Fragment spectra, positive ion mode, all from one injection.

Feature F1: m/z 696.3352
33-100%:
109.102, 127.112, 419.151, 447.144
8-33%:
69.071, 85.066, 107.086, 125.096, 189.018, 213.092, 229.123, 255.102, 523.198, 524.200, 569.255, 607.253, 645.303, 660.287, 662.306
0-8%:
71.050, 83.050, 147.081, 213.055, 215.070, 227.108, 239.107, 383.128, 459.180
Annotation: Low-mass fragments fit 109.102 C8H13+, 107.086 C8H11+, 85.066 C5H9O+, 83.050 C5H7O+, 71.050 C4H7O+, 69.071 C5H9+. RT = 4.2 min

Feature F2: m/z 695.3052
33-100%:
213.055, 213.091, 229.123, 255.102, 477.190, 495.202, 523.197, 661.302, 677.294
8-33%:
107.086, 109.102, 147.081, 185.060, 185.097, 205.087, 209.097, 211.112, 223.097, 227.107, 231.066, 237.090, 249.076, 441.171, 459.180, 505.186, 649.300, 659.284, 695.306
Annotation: Tentative composition C38H47O12+. This ion alone may not settle the call. Estimated probability 0.54. RT = 4.2 min.
Peaks:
  107.086 C8H11+
  109.102 C8H13+
  147.081 C10H11O+
  185.060 C12H9O2+
  185.097 C13H13O+
  205.087 C12H13O3+
  209.097 C15H13O+
  211.112 C15H15O+
  213.055 C13H9O3+
  213.091 C14H13O2+
  223.097 C12H15O4+
  227.107 C15H15O2+
  229.123 C15H17O2+
  231.066 C13H11O4+
  249.076 C13H13O5+
  255.102 C16H15O3+
  441.171 C28H25O5+
  459.180 C28H27O6+
  477.190 C28H29O7+
  495.202 C28H31O8+
  505.186 C29H29O8+
  523.197 C29H31O9+
  649.300 C37H45O10+ loss of CH2O2
  659.284 C38H43O10+ loss of 2 H2O
  677.294 C38H45O11+ loss of H2O
  695.306 precursor

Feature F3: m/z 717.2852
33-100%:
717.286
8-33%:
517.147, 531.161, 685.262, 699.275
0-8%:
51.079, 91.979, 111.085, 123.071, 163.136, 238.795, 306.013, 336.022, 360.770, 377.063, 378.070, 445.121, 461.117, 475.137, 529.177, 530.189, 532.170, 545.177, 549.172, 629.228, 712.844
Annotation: Ranked ion formulas (unconfirmed): C35H45N2O14+, score 0.43. Mass differences fit H2O to 699.275, CH4O to 685.262. RT = 4.2 min

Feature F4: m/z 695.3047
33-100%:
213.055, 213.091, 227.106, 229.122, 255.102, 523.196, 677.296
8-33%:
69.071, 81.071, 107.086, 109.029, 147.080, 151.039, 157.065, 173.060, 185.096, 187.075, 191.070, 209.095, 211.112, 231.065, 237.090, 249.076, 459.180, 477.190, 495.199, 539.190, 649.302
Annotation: Ranked ion formulas (unconfirmed): C36H48NaO12+, score 0.59; C32H52ClO14+, score 0.23. Top candidate: [M+Na]+ of C36H48O12. Under C36H48NaO12+: fragment formulas: 677.296 C36H46NaO11+, 649.302 C35H46NaO10+, 495.199 C26H32NaO8+, 459.180 C26H28NaO6+, 255.102 C16H15O3+, 249.076 C13H13O5+, 229.122 C15H17O2+, 227.106 C15H15O2+, 213.091 C14H13O2+, 213.055 C13H9O3+, 211.112 C15H15O+, 209.095 C13H14NaO+, 191.070 C11H11O3+, 187.075 C12H11O2+, 185.096 C13H13O+, 173.060 C11H9O2+, 157.065 C11H9O+, 151.039 C8H7O3+, 147.080 C10H11O+, 109.029 C6H5O2+, 107.086 C8H11+, 81.071 C6H9+, 69.071 C5H9+. Mass differences fit H2O to 677.296, CH2O2 to 649.302. RT = 4.3 min

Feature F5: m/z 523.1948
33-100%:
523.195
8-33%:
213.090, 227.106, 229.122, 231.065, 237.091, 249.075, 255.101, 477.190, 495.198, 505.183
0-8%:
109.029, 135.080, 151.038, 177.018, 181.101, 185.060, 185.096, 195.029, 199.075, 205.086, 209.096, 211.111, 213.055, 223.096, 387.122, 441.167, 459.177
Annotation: Tentative composition C29H31O9+. Estimated probability 0.80. RT = 4.2 min.
Peaks:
  109.029 C6H5O2+
  135.080 C9H11O+
  151.038 C8H7O3+
  177.018 C9H5O4+
  181.101 C14H13+
  185.060 C12H9O2+
  185.096 C13H13O+
  195.029 C9H7O5+
  199.075 C13H11O2+
  205.086 C12H13O3+
  209.096 C15H13O+
  211.111 C15H15O+
  213.055 C13H9O3+
  213.090 C14H13O2+
  223.096 C12H15O4+
  227.106 C15H15O2+
  229.122 C15H17O2+
  231.065 C13H11O4+
  237.091 C16H13O2+
  249.075 C13H13O5+
  255.101 C16H15O3+
  387.122 C24H19O5+
  477.190 C28H29O7+ loss of CH2O2
  523.195 precursor

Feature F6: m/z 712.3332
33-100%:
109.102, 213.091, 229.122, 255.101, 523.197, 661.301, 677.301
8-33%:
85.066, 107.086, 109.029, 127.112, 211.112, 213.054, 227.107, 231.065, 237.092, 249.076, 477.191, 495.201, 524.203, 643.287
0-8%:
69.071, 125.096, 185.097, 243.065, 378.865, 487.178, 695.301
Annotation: Ranked ion formulas (unconfirmed): C38H50NO12+, score 0.40. Low-mass fragments fit 109.102 C8H13+, 109.029 C6H5O2+, 107.086 C8H11+, 85.066 C5H9O+, 69.071 C5H9+. RT = 4.2 min

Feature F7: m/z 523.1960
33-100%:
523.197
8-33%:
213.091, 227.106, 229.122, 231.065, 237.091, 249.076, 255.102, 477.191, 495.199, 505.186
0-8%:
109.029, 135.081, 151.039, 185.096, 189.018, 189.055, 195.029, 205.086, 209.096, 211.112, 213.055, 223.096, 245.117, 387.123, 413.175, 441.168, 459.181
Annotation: Tentative composition C29H31O9+. Estimated probability 0.80. RT = 4.2 min.
Peaks:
  109.029 C6H5O2+
  135.081 C9H11O+
  151.039 C8H7O3+
  185.096 C13H13O+
  189.055 C11H9O3+
  195.029 C9H7O5+
  205.086 C12H13O3+
  209.096 C15H13O+
  211.112 C15H15O+
  213.055 C13H9O3+
  213.091 C14H13O2+
  223.096 C12H15O4+
  227.106 C15H15O2+
  229.122 C15H17O2+
  231.065 C13H11O4+
  237.091 C16H13O2+
  245.117 C15H17O3+
  249.076 C13H13O5+
  255.102 C16H15O3+
  387.123 C24H19O5+
  413.175 C27H25O4+
  459.181 C28H27O6+ loss of CH2O2 + H2O
  477.191 C28H29O7+ loss of CH2O2
  505.186 C29H29O8+ loss of H2O
  523.197 precursor

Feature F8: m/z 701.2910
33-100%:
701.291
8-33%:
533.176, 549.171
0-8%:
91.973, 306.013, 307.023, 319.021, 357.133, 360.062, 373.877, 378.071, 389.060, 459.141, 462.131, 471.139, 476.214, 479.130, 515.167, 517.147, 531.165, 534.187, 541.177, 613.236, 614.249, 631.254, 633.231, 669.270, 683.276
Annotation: Ion C38H46NaO11+, likely [M+Na]+ of C38H46O11; structure open. This ion alone may not settle the call. Estimated probability 0.76. RT = 4.2 min.
Peaks:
  307.023 C15H8NaO6+
  360.062 C19H13NaO6+•
  459.141 C25H24NaO7+
  479.130 C24H24NaO9+
  515.167 C28H28NaO8+
  517.147 C27H26NaO9+
  533.176 C28H30NaO9+
  633.231 C33H38NaO11+ loss of C5H8
  669.270 C37H42NaO10+ loss of CH4O
  701.291 precursor

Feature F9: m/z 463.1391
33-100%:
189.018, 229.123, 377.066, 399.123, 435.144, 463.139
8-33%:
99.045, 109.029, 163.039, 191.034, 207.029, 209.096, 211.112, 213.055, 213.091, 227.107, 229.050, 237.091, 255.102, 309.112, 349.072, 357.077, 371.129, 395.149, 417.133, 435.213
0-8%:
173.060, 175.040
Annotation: Tentative composition C26H23O8+. Estimated probability 0.56. RT = 4.2 min.
Peaks:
  99.045 C5H7O2+
  109.029 C6H5O2+
  163.039 C9H7O3+
  173.060 C11H9O2+
  175.040 C10H7O3+
  191.034 C10H7O4+
  207.029 C10H7O5+
  209.096 C15H13O+
  211.112 C15H15O+
  213.055 C13H9O3+
  213.091 C14H13O2+
  227.107 C15H15O2+
  229.050 C13H9O4+
  229.123 C15H17O2+
  237.091 C16H13O2+
  255.102 C16H15O3+
  309.112 C19H17O4+
  349.072 C20H13O6+
  357.077 C22H13O5+
  371.129 C24H19O4+ loss of C2H4O4
  377.066 C21H13O7+ loss of C5H10O
  399.123 C25H19O5+ loss of CH2O2 + H2O
  417.133 C25H21O6+ loss of CH2O2
  435.144 C25H23O7+ loss of CO
  463.139 precursor

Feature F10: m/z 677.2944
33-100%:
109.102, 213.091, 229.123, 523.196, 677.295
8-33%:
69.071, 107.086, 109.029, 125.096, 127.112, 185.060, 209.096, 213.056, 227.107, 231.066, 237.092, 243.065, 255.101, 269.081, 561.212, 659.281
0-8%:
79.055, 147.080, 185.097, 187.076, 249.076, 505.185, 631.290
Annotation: Ion C38H45O11+, likely [M+H]+ of C38H44O11; structure open. Estimated probability 0.76. RT = 4.2 min.
Peaks:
  69.071 C5H9+
  79.055 C6H7+
  107.086 C8H11+
  109.029 C6H5O2+
  109.102 C8H13+
  125.096 C8H13O+
  127.112 C8H15O+
  147.080 C10H11O+
  185.060 C12H9O2+
  185.097 C13H13O+
  187.076 C12H11O2+
  209.096 C15H13O+
  213.056 C13H9O3+
  213.091 C14H13O2+
  227.107 C15H15O2+
  229.123 C15H17O2+
  231.066 C13H11O4+
  237.092 C16H13O2+
  243.065 C14H11O4+
  249.076 C13H13O5+
  255.101 C16H15O3+
  269.081 C16H13O4+
  505.185 C29H29O8+
  523.196 C29H31O9+
  561.212 C32H33O9+
  631.290 C37H43O9+ loss of CH2O2
  677.295 precursor

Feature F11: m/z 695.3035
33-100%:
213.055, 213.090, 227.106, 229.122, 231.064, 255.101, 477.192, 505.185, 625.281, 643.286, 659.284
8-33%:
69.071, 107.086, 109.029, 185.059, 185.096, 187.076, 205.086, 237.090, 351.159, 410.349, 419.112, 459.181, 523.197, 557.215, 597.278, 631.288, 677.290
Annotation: Ranked ion formulas (unconfirmed): C31H52O15P+, score 0.55; C36H48NaO12+, score 0.20. Top candidate: [M+H]+ of C31H51O15P. Under C31H52O15P+: fragments: 659.284 C31H48O13P+, 631.288 C30H48O12P+, 523.197 C22H36O12P+, 505.185 C22H34O11P+, 477.192 C21H34O10P+, 459.181 C21H32O9P+, 419.112 C17H24O10P+, 231.064 C6H16O7P+, 229.122 C15H17O2+, 227.106 C8H20O5P+, 213.090 C14H13O2+, 213.055 C13H9O3+, 205.086 C12H13O3+, 187.076 C12H11O2+, 185.096 C13H13O+, 185.059 C12H9O2+, 109.029 C6H5O2+, 107.086 C8H11+, 69.071 C5H9+. Mass differences fit 2 H2O to 659.284, CH2O2 + H2O to 631.288. RT = 4.2 min

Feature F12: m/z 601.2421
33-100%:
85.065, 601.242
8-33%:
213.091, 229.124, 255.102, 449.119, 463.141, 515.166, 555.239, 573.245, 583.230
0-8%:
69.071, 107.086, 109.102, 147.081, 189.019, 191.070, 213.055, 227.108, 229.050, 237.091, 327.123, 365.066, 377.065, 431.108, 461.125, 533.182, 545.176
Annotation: Ranked ion formulas (unconfirmed): C33H38NaO9+, score 0.48. Mass differences fit CH2O2 to 555.239, C5H8 to 533.182. Low-mass fragments fit 109.102 C8H13+, 107.086 C8H11+, 85.065 C5H9O+, 69.071 C5H9+. RT = 4.3 min

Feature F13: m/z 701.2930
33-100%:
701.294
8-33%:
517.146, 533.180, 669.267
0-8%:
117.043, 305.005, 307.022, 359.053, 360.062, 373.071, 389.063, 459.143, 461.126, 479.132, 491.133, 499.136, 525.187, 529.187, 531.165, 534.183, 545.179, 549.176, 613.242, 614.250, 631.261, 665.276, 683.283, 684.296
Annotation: Ion C38H46NaO11+, likely [M+Na]+ of C38H46O11; structure open. Likely class: Benzopyrans. This ion alone may not settle the call. Estimated probability 0.80. RT = 4.2 min.
Peaks:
  307.022 C15H8NaO6+
  359.053 C19H12NaO6+
  389.063 C20H14NaO7+
  461.126 C26H21O8+
  479.132 C24H24NaO9+
  499.136 C27H24NaO8+
  517.146 C27H26NaO9+
  525.187 C30H30NaO7+
  669.267 C37H42NaO10+ loss of CH4O
  683.283 C38H44NaO10+ loss of H2O
  701.294 precursor

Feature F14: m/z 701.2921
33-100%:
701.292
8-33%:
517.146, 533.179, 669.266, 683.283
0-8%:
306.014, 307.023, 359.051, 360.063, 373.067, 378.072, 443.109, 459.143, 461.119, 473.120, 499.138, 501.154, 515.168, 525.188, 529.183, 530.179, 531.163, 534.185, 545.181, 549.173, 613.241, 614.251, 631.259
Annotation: Ion C38H46NaO11+, likely [M+Na]+ of C38H46O11; structure open. Likely class: Benzopyrans. This ion alone may not settle the call. Estimated probability 0.80. RT = 4.3 min.
Peaks:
  443.109 C24H20NaO7+
  473.120 C25H22NaO8+
  499.138 C27H24NaO8+
  517.146 C27H26NaO9+
  525.188 C30H30NaO7+
  529.183 C29H30NaO8+
  549.173 C28H30NaO10+
  613.241 C34H38NaO9+ loss of C4H8O2
  631.259 C36H39O10+ loss of C2H7NaO
  669.266 C37H42NaO10+ loss of CH4O
  683.283 C38H44NaO10+ loss of H2O
  701.292 precursor

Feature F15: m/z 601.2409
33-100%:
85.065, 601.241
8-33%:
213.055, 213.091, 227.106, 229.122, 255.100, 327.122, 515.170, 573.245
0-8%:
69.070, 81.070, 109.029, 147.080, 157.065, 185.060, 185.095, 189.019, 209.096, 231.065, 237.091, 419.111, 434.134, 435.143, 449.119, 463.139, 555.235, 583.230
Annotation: Ranked ion formulas (unconfirmed): C33H38NaO9+, score 0.33. Mass differences fit CO to 573.245. Low-mass fragments fit 85.065 C5H9O+, 69.070 C5H9+. RT = 4.2 min

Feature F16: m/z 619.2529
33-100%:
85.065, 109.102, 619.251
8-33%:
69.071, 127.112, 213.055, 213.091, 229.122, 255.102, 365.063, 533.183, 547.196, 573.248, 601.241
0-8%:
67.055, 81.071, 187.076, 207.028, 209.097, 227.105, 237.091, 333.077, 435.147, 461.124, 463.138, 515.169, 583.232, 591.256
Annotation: Tentative composition C35H39O10+. Estimated probability 0.54. RT = 4.2 min.
Peaks:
  67.055 C5H7+
  69.071 C5H9+
  85.065 C5H9O+
  109.102 C8H13+
  127.112 C8H15O+
  213.055 C13H9O3+
  213.091 C14H13O2+
  229.122 C15H17O2+
  255.102 C16H15O3+
  333.077 C20H13O5+
  461.124 C26H21O8+
  463.138 C26H23O8+
  533.183 C30H29O9+ loss of C5H10O
  547.196 C31H31O9+ loss of C4H8O
  573.248 C34H37O8+ loss of CH2O2
  601.241 C35H37O9+ loss of H2O
  619.251 precursor

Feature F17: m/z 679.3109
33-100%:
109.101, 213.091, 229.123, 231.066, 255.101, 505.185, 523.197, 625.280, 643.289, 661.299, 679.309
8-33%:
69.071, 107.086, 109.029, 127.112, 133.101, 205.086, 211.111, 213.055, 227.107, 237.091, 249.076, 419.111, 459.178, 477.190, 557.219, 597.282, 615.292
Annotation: Ion C38H47O11+, likely [M+H]+ of C38H46O11; structure open. Estimated probability 0.84. RT = 4.2 min.
Chance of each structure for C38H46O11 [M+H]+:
  CC(=CCC12OC(C)(C)C3CC(C=C4C(=O)c5c(O)c6c(c(CC(O)C(C)(C)O)c5OC431)OC(C)(CC=CC(C)(C)O)C=C6)C2=O)OC=O (0.19)
  other (0.81)
Peaks:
  69.071 C5H9+
  107.086 C8H11+
  109.029 C6H5O2+
  109.101 C8H13+
  127.112 C8H15O+
  133.101 C10H13+
  205.086 C12H13O3+
  213.055 C13H9O3+
  213.091 C14H13O2+
  227.107 C15H15O2+
  229.123 C15H17O2+
  231.066 C13H11O4+
  237.091 C16H13O2+
  249.076 C13H13O5+
  255.101 C16H15O3+
  419.111 C24H19O7+
  477.190 C28H29O7+
  505.185 C29H29O8+
  523.197 C29H31O9+
  625.280 C38H41O8+ loss of 3 H2O
  643.289 C38H43O9+ loss of 2 H2O
  661.299 C38H45O10+ loss of H2O
  679.309 precursor

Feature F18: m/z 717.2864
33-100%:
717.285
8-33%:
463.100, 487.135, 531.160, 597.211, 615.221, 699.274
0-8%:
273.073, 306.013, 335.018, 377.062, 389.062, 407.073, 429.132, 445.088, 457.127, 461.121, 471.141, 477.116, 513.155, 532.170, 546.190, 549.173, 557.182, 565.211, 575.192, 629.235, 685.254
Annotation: Ranked ion formulas (unconfirmed): C36H44ClF2N4O7+, score 0.74; C35H45N2O14+, score 0.25. Top candidate: [M+H]+ of C36H43ClF2N4O7. Under C36H44ClF2N4O7+: peaks explained: 699.274 C36H42ClF2N4O6+, 575.192 C33H30ClF2N2O3+, 549.173 C26H28ClF2N4O5+, 532.170 C28H29ClF2NO5+, 463.100 C21H18ClF2N4O4+. RT = 4.3 min

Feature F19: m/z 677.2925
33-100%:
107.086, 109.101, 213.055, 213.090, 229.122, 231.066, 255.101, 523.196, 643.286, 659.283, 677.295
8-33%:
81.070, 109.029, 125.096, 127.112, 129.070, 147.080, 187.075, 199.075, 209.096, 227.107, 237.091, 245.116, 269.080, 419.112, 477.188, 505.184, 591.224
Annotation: Ion C38H45O11+, likely [M+H]+ of C38H44O11; structure open. Estimated probability 0.75. RT = 4.2 min.
Peaks:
  81.070 C6H9+
  107.086 C8H11+
  109.029 C6H5O2+
  109.101 C8H13+
  125.096 C8H13O+
  127.112 C8H15O+
  129.070 C10H9+
  147.080 C10H11O+
  187.075 C12H11O2+
  199.075 C13H11O2+
  209.096 C15H13O+
  213.055 C13H9O3+
  213.090 C14H13O2+
  227.107 C15H15O2+
  229.122 C15H17O2+
  231.066 C13H11O4+
  237.091 C16H13O2+
  255.101 C16H15O3+
  419.112 C24H19O7+
  523.196 C29H31O9+
  591.224 C33H35O10+ loss of C5H10O
  659.283 C38H43O10+ loss of H2O
  677.295 precursor

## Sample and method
Source: Garcinia hanburyi
Mass spectrometer: Q Exactive
Extract: ethyl acetate (100%)
Material: leaves
Method: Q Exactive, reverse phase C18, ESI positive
Data set: sdiv ecometabolomics toydataset
